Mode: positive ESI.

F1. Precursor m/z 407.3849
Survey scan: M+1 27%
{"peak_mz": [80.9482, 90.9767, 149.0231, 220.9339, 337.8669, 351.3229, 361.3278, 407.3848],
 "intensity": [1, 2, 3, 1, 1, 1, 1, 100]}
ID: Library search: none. No confident formula. Neutral losses: C4H8 to 351.3229. Fragments with one fitting formula: 149.0231 C8H5O3+. Retention 5.2 min. Collision energy 25.

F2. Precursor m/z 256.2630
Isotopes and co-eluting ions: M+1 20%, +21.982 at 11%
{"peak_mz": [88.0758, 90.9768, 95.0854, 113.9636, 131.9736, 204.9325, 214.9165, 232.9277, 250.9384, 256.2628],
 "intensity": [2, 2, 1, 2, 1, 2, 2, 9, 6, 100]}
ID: Tentative composition C16H34NO+. This spectrum alone may not be enough to confirm it. Retention 5.1 min. Collision energy 25.

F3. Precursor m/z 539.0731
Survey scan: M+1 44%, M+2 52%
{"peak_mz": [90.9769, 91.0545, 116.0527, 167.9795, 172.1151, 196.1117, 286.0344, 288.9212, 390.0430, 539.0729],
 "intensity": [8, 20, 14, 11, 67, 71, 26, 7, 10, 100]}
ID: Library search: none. No confident formula. Fragments with one fitting formula: 91.0545 C7H7+. Retention 5.1 min. Collision energy 25.

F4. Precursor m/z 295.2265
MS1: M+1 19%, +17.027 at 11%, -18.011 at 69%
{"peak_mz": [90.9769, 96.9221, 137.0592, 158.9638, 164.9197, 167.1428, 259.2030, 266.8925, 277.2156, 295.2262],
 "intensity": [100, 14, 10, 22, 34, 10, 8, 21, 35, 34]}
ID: Fragment formulas: 277.2156 C18H29O2+, 137.0592 C8H9O2+. C18H31O3+; most likely C18H30O3 as [M+H]+. No structure assigned. Much of the strong signal is not assigned to this ion. Retention 5.2 min. Collision energy 25.

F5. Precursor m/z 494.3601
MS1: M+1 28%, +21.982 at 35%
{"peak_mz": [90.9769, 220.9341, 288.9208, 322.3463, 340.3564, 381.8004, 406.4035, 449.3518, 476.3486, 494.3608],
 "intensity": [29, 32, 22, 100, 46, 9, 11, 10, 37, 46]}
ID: Probably LPE O-20:1, C25H52NO6P, as [M+H]+. Retention 5.2 min. Collision energy 25.

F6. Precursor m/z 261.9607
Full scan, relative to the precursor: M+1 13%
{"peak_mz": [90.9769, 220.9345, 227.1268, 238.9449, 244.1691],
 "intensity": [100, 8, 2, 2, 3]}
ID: Likely inorganic or metal-containing ion. Retention 5.2 min. Collision energy 25.

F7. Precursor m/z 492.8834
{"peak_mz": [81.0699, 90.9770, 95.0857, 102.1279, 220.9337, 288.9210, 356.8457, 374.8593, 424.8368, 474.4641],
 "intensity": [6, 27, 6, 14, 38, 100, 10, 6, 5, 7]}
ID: Likely inorganic or metal-containing ion. Retention 5.1 min. Collision energy 25.

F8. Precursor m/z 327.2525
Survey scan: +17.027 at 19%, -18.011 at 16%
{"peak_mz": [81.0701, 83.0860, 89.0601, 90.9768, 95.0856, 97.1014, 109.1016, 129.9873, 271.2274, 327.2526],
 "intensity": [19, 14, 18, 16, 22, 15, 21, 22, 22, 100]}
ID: Main product ions: 271.2274 C16H31O3+, 95.0856 C7H11+. A weak lead: MG 16:2, C19H34O4, [M+H]+. Retention 5.2 min. Collision energy 25.

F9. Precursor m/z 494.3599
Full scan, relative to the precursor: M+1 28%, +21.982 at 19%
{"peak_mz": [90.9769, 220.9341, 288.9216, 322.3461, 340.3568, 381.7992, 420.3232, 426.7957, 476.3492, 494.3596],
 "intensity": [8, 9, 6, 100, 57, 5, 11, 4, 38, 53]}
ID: Fragment formulas: 476.3492 C25H51NO5P+, 420.3232 C22H47NO4P+, 340.3568 C22H46NO+, 322.3461 C22H44N+. Probably LPE O-20:1, C25H52NO6P, as [M+H]+. Retention 5.1 min. Collision energy 25.

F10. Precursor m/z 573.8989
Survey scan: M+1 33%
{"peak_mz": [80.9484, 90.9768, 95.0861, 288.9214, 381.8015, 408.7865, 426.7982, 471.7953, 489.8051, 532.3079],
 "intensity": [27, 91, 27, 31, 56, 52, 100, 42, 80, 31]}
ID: Likely inorganic or metal-containing ion. Retention 5.1 min. Collision energy 25.

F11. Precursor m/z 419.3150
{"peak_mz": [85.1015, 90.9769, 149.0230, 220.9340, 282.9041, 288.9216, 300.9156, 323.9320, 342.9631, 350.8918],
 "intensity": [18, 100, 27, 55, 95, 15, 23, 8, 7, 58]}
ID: Assigned ions: 149.0230 C8H5O3+, 85.1015 C6H13+. The ion is C26H43O4+. Much of the strong signal is not assigned to this ion. The spectrum may be mixed. Retention 5.2 min. Collision energy 25.

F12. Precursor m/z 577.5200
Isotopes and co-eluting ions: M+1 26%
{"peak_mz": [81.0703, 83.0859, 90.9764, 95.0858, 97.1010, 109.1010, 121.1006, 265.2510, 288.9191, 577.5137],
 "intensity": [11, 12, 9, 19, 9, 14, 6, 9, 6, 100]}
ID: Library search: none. No confident formula. Fragments with one fitting formula: 109.1010 C8H13+, 97.1010 C7H13+, 95.0858 C7H11+, 83.0859 C6H11+, 81.0703 C6H9+. Retention 5.2 min. Collision energy 25.

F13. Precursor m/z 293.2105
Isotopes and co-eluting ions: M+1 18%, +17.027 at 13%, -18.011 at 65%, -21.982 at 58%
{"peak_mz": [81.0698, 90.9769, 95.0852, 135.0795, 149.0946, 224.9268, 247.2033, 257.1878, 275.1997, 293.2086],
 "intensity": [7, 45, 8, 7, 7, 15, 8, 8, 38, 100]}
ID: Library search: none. No confident formula. Neutral losses: H2O to 275.1997. Fragments with one fitting formula: 95.0852 C7H11+, 81.0698 C6H9+. Retention 5.2 min. Collision energy 25.

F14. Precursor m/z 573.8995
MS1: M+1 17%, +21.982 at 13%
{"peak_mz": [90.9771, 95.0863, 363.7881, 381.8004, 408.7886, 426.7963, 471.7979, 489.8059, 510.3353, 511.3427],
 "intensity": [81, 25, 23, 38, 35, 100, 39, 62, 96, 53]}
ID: Likely inorganic or metal-containing ion. Retention 5.2 min. Collision energy 25.

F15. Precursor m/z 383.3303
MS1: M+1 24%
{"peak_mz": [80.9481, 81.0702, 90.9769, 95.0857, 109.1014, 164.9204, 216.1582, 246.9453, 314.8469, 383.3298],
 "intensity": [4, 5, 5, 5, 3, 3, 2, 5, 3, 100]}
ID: Tentative composition C27H43O+. This spectrum alone may not be enough to confirm it. Retention 5.1 min. Collision energy 25.

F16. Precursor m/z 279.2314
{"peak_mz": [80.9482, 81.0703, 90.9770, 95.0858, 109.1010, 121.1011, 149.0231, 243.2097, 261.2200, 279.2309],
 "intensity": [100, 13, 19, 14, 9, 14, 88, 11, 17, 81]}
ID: The ion is C18H31O2+. Another ion of the same compound would help confirm this. The spectrum may be mixed. Retention 5.2 min. Collision energy 25.

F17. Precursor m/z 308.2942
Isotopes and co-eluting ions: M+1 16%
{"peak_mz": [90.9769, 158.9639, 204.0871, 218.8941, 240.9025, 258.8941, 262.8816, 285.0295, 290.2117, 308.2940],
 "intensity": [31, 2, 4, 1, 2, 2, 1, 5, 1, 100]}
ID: Tentative composition C20H38NO+. This spectrum alone may not be enough to confirm it. Retention 5.1 min. Collision energy 25.

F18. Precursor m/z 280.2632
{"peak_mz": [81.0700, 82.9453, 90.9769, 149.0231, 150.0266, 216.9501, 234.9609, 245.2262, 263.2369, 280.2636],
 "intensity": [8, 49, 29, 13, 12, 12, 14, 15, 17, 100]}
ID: Tentative composition C18H34NO+. Another ion of the same compound would help confirm this. The spectrum may be mixed. Retention 5.2 min. Collision energy 25.

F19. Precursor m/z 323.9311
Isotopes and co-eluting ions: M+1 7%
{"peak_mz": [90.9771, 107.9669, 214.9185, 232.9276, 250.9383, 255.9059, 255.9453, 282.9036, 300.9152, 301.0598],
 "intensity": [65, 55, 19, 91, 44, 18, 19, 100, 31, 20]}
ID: Likely inorganic or metal-containing ion. Retention 5.2 min. Collision energy 25.

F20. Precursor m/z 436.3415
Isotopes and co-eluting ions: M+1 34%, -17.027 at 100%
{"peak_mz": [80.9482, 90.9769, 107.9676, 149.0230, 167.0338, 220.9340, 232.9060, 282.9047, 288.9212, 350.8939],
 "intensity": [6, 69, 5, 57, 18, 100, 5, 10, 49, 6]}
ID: The ion is C26H46NO4+. Another ion of the same compound would help confirm this. Much of the strong signal is not assigned to this ion. Retention 5.2 min. Collision energy 25.

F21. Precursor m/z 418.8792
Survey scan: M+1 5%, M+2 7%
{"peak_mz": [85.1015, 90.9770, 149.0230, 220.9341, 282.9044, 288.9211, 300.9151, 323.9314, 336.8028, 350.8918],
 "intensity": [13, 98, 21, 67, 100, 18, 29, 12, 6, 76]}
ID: Likely inorganic or metal-containing ion. Retention 5.2 min. Collision energy 25.

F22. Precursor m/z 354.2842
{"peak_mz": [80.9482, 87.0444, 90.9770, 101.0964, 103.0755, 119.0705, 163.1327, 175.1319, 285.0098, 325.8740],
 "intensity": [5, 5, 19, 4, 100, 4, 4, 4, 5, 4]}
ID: Fragment formulas: 103.0755 C5H11O2+, 87.0444 C4H7O2+. Tentative composition C17H40NO6+. Retention 5.3 min. Collision energy 25.
Candidates for C17H36O6 [M+NH4]+, with the chance of each: CCCCOCCOCCOCOCCOCCOCCCC (0.33); none of these (0.67)

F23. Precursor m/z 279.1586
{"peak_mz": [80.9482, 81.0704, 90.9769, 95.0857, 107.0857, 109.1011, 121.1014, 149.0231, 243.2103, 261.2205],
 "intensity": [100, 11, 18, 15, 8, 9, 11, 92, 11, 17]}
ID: The ion is C16H23O4+. The spectrum may be mixed. Retention 5.1 min. Collision energy 25.

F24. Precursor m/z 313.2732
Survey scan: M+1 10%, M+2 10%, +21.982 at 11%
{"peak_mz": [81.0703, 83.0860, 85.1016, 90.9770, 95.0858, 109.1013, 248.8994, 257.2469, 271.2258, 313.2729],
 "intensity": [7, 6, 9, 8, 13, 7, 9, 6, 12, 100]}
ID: Fragments: 109.1013 C8H13+, 95.0858 C7H11+, 85.1016 C6H13+. Probably MG 16:0, C19H38O4, as [M+H-H2O]+. Retention 5.1 min. Collision energy 25.

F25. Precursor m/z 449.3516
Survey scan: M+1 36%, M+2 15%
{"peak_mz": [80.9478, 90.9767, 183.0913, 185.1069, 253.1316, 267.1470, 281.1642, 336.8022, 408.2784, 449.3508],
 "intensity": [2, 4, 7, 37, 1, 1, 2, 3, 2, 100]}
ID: Peaks explained: 281.1642 C18H21N2O+, 185.1069 C12H13N2+, 183.0913 C12H11N2+. Probably FA 18:1 amide of n-phenyl-1,4-benzenediamine, C30H44N2O, as [M+H]+. Retention 5.2 min. Collision energy 25.

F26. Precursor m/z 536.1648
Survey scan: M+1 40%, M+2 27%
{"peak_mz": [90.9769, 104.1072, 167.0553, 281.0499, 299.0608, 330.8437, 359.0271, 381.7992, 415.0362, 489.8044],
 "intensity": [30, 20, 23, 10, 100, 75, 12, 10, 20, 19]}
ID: Likely siloxane background ion. Retention 5.2 min. Collision energy 25.

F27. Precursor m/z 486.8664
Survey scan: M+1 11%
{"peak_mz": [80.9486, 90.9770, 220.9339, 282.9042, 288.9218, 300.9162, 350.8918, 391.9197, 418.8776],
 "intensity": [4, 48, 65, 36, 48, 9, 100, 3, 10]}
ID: Likely inorganic or metal-containing ion. Retention 5.2 min. Collision energy 25.

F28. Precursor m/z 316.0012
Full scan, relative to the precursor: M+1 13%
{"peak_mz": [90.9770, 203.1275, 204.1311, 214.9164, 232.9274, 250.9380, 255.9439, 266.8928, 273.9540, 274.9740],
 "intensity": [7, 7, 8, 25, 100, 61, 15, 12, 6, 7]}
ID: Likely inorganic or metal-containing ion. Retention 5.2 min. Collision energy 25.

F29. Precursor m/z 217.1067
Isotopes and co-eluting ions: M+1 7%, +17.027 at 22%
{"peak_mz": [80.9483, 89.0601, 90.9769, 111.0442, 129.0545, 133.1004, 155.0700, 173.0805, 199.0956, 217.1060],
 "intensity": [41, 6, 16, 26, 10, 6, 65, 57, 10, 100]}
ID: C10H17O5+; most likely C10H16O5 as [M+H]+. No structure assigned. Retention 5.2 min. Collision energy 25.
Candidates, with the chance of each: Lactone G (AA-DEG), O=C1CCCCC(=O)OCCOCCO1 as [M+H]+ (0.29); bis(2-hydroxyethyl) hexanedioate, O=C(CCCCC(=O)OCCO)OCCO as [M+H-H2O]+ (0.05); none of these (0.66)

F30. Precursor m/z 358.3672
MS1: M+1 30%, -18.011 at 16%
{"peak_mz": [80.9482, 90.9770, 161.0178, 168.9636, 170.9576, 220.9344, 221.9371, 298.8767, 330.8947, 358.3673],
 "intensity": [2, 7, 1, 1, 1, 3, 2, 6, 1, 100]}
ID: Tentative composition C22H48NO2+. This scan alone may not settle the call. Retention 5.2 min. Collision energy 25.

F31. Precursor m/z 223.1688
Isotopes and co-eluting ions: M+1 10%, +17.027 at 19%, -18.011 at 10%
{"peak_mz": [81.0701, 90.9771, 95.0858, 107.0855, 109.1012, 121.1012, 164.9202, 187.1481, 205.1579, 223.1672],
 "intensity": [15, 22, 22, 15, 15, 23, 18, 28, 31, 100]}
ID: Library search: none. Ranked ion formulas (unconfirmed): C14H23O2+ (score 0.92, explains 64%). Under C14H23O2+: main product ions: 205.1579 C14H21O+, 187.1481 C14H19+, 121.1012 C9H13+, 95.0858 C7H11+. Neutral losses: H2O to 205.1579, 2 H2O to 187.1481. Retention 5.2 min. Collision energy 25.

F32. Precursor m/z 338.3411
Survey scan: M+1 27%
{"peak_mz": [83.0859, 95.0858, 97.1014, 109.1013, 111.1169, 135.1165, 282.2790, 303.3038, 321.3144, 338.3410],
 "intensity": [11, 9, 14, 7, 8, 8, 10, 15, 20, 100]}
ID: Assigned ions: 282.2790 C18H36NO+, 97.1014 C7H13+, 95.0858 C7H11+, 83.0859 C6H11+. The ion is C22H44NO+. Likely class: Fatty Acyls. Retention 5.2 min. Collision energy 25.

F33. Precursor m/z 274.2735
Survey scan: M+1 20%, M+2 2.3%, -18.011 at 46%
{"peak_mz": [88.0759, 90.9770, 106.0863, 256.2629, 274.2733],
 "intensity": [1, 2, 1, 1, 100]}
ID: Main product ions: 256.2629 C16H34NO+, 106.0863 C4H12NO2+, 88.0759 C4H10NO+. The ion is C16H36NO2+. Retention 5.2 min. Collision energy 25.

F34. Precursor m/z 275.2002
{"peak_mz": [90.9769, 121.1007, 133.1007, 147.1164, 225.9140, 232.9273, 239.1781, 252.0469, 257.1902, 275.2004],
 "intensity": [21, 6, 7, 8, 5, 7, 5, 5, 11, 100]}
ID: The ion is C18H27O2+. Another ion of the same compound would help confirm this. The spectrum may be mixed. Retention 5.2 min. Collision energy 25.

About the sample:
Source: Homo sapiens
Instrument: ABI Sciex 6600 TripleTOF
Genotype: wild type
Strain: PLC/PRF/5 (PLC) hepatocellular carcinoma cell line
Material: Cultured cells
This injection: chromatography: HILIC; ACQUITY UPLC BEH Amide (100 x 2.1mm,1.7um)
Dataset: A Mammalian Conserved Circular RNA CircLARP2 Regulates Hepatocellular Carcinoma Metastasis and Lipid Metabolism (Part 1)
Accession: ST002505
